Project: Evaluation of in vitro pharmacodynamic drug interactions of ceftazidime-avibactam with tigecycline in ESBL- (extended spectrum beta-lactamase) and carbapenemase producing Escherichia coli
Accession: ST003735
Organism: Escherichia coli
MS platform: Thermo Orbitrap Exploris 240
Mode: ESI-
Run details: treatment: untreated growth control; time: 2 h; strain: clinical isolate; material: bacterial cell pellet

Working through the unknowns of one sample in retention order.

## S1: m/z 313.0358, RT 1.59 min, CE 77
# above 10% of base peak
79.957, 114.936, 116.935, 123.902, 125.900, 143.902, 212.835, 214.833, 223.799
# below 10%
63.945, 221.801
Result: Reads as inorganic or metal-containing ion.

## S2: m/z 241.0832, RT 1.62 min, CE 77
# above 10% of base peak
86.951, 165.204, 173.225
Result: Best ion formula, uncertain: C10H13N2O5-.

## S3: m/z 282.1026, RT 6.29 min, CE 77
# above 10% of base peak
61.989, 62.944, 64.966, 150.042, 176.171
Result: Best ion formula, uncertain: C9H17N2O8-. What was isolated is the M+1 isotope of that ion.

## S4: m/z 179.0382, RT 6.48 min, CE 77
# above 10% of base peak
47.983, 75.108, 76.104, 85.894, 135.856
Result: Reads as inorganic or metal-containing ion. The spectrum may be mixed.

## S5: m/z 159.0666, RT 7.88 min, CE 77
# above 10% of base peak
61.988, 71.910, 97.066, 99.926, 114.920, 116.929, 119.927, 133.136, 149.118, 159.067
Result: Best ion formula, uncertain: C7H11O4-. Much of the strong signal is not assigned to this ion. The spectrum may be mixed.

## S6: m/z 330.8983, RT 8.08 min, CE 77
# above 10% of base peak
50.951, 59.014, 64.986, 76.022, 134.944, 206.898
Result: Reads as inorganic or metal-containing ion.

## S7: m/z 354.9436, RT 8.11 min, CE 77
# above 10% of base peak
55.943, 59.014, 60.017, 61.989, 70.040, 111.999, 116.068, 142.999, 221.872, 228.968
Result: Unknown.

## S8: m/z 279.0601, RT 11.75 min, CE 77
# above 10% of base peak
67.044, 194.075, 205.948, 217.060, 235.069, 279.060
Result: Composition C10H12N2NaO6-; not identified further. This ion alone may not settle the call.

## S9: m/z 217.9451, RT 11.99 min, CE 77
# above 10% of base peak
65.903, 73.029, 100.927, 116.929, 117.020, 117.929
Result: Reads as inorganic or metal-containing ion. The spectrum may be mixed.

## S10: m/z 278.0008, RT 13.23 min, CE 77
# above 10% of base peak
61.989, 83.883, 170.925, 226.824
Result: Reads as inorganic or metal-containing ion.

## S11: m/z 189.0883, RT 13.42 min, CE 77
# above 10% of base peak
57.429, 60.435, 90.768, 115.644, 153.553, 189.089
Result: Composition C7H13N2O4-; not identified further. A better scan would help confirm this. Much of the strong signal is not assigned to this ion.

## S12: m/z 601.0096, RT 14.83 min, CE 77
# above 10% of base peak
78.959 [O3P-], 96.970 [H2O4P-], 312.949, 424.979
# below 10%
211.003, 323.027, 381.970, 389.236, 402.998, 578.884
Result: Likely Uridine 5'-diphosphoglucuronic acid, O=C(O)C1OC(OP(=O)(O)OP(=O)(O)OCC2OC(n3ccc(=O)[nH]c3=O)C(O)C2O)C(O)C(O)C1O or a close isomer (C15H22N2O18P2, [M+Na-2H]-). This ion alone may not settle the call.

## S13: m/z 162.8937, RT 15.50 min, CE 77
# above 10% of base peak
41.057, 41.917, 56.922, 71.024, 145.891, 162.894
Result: Reads as inorganic or metal-containing ion.
